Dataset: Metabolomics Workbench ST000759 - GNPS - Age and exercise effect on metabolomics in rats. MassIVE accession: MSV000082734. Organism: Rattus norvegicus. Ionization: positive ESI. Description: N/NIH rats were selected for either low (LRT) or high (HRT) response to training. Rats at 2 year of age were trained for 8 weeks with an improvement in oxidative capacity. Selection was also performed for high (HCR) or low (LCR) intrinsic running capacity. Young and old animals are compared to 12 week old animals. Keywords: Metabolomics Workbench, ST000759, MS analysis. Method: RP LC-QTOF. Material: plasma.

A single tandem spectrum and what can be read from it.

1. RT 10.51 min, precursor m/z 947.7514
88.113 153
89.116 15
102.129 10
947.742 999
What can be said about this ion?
Tentative composition C59H104KO6+. Another ion of the same compound would help confirm this.
